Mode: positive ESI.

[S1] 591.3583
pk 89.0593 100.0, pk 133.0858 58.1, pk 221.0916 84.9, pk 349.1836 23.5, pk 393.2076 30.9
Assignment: Likely HO-PEG13-OH, OCCOCCOCCOCCOCCOCCOCCOCCOCCOCCOCCOCCOCCO (C26H54O14, [M+H]+). This scan alone may not settle the call. (p = 0.77). RT 315 s.
Chance of each structure for C26H54O14 [M+H]+: HO-PEG13-OH, OCCOCCOCCOCCOCCOCCOCCOCCOCCOCCOCCOCCOCCO (77%) | something else (23%)
Peak assignments: m/z 89.0593 C4H9O2+ (*CCOCCO)

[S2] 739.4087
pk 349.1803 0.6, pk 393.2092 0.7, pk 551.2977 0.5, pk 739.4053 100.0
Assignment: Likely formula C33H64O16 ([M+Na]+, ion C33H64NaO16+). Another ion of the same compound would help confirm this. (p = 0.80). RT 408 s.
Peak assignments: m/z 349.1803 C14H30NaO8+ | m/z 739.4053 C33H64NaO16+ precursor

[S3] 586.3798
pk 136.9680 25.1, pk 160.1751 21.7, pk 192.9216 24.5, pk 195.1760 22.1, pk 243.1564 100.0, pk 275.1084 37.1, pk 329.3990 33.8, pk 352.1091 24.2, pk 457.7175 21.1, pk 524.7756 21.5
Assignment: Ion formula C27H56NO12+; adduct and structure open. This scan alone may not settle the call. Much of the strong signal is not assigned to this ion. RT 417 s.

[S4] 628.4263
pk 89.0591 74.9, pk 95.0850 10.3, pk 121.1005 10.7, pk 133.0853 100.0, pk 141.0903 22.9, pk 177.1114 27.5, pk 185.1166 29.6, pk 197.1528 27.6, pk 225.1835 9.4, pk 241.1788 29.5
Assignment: Likely formula C30H58O12 ([M+NH4]+, ion C30H62NO12+). (p = 0.90). RT 457 s.
Peak assignments: m/z 89.0591 C4H9O2+ | m/z 95.0850 C7H11+ | m/z 121.1005 C9H13+ | m/z 141.0903 C8H13O2+ | m/z 177.1114 C8H17O4+ | m/z 185.1166 C10H17O3+ | m/z 197.1528 C12H21O2+ | m/z 225.1835 C14H25O2+ | m/z 241.1788 C14H25O3+

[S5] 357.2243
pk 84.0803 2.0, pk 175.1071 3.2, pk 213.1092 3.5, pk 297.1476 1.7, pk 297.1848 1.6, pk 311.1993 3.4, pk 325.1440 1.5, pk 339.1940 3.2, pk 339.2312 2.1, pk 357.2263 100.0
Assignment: Fragments with one fitting formula: 84.0803 C5H10N+. Possible markers: 84.0803 (lysine or pipecolate immonium). No confident formula. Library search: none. RT 516 s.

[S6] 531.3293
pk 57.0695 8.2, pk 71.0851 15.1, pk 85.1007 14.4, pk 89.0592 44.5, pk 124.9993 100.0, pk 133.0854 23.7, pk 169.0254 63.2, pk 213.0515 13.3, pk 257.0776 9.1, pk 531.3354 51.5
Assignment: Fragments with one fitting formula: 89.0592 C4H9O2+, 85.1007 C6H13+, 71.0851 C5H11+, 57.0695 C4H9+. Possible markers: 89.0592 (polyethylene glycol unit). Tentative formulas, best first: C29H48NaO7+ (score 0.29, explains 100%). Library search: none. RT 581 s.

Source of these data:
Source given for the study: environmental samples
Instrument: LTQ Orbitrap Elite
Study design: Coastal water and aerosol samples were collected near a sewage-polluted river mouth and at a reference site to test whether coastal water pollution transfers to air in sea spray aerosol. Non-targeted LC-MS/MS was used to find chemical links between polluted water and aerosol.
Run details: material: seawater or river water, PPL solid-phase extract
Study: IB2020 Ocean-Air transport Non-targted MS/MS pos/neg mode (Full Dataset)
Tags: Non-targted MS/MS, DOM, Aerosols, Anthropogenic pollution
